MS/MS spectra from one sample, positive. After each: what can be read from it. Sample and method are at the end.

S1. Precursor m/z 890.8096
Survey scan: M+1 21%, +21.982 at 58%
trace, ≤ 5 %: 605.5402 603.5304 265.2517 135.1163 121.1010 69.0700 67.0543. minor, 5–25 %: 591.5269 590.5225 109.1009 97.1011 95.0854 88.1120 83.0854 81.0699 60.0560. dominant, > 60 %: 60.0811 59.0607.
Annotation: Small ions: 109.1009 C8H13+, 97.1011 C7H13+, 95.0854 C7H11+, 88.1120 C5H14N+, 83.0854 C6H11+, 81.0699 C6H9+, 60.0811 C3H10N+, 59.0607 C2H7N2+. Elutes at 1458 s. CE 27.5.

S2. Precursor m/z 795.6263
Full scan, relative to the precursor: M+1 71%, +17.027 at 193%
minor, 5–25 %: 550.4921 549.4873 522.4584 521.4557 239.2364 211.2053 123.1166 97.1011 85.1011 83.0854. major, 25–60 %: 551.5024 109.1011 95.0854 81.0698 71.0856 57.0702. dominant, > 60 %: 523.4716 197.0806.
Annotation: Small ions: 123.1166 C9H15+, 109.1011 C8H13+, 97.1011 C7H13+, 95.0854 C7H11+, 85.1011 C6H13+, 83.0854 C6H11+, 81.0698 C6H9+, 71.0856 C5H11+, 57.0702 C4H9+. Elutes at 1458 s. CE 27.5.

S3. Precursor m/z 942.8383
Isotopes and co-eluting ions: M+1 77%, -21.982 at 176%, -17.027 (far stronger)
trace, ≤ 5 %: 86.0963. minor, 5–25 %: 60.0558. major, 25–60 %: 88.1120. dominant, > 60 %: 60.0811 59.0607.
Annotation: Best ion formula, uncertain: C60H110NO6+. What was isolated is the M+2 isotope of that ion. (p = 0.81). Elutes at 1458 s. CE 27.5.

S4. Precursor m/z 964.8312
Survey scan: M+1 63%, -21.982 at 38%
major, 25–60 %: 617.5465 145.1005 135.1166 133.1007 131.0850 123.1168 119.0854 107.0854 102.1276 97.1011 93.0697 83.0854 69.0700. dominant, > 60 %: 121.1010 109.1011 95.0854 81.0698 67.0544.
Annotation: Best ion formula, uncertain: C62H110NO6+. (p = 0.59). Elutes at 1459 s. CE 27.5.
Annotated peaks: 145.1005 C11H13+ | 135.1166 C10H15+ | 133.1007 C10H13+ | 131.0850 C10H11+ | 123.1168 C9H15+ | 121.1010 C9H13+ | 119.0854 C9H11+ | 109.1011 C8H13+ | 107.0854 C8H11+ | 97.1011 C7H13+ | 95.0854 C7H11+ | 93.0697 C7H9+ | 83.0854 C6H11+ | 81.0698 C6H9+ | 69.0700 C5H9+ | 67.0544 C5H7+

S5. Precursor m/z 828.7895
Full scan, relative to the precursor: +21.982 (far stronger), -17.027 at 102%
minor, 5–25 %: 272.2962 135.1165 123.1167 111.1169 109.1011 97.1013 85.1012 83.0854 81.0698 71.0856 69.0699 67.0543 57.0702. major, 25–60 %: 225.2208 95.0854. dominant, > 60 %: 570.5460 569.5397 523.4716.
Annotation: Small ions: 135.1165 C10H15+, 123.1167 C9H15+, 111.1169 C8H15+, 109.1011 C8H13+, 97.1013 C7H13+, 95.0854 C7H11+, 85.1012 C6H13+, 83.0854 C6H11+, 81.0698 C6H9+, 71.0856 C5H11+, 69.0699 C5H9+, 67.0543 C5H7+, 57.0702 C4H9+. Elutes at 1462 s. CE 27.5.

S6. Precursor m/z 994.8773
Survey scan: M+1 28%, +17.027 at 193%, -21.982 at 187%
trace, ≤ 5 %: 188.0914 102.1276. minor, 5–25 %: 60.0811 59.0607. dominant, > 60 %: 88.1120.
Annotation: Small ions: 88.1120 C5H14N+, 60.0811 C3H10N+, 59.0607 C2H7N2+. Elutes at 1462 s. CE 27.5.

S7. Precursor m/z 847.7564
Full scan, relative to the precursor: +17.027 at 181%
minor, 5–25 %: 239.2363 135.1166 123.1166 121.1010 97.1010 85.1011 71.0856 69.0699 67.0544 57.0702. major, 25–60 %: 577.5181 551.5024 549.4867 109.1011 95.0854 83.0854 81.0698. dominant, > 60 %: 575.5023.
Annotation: Best ion formula, uncertain: C53H100NO6+. Elutes at 1464 s. CE 27.5.

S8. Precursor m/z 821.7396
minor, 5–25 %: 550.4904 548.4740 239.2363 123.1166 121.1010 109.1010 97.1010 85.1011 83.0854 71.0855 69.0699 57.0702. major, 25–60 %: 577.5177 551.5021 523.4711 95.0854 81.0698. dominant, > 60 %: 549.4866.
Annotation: Best ion formula, uncertain: C51H98NO6+. Elutes at 1465 s. CE 27.5.

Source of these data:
Instrument: Thermo Q Exactive Orbitrap
Sample metadata: method: positive mode; run type: pooled QC; sample source: Heart; genotype: WT; material: Heart; chromatography: Reversed phase; Imtakt Cadenza CD-C18 (150 x 2.1mm, 3um)
Dataset: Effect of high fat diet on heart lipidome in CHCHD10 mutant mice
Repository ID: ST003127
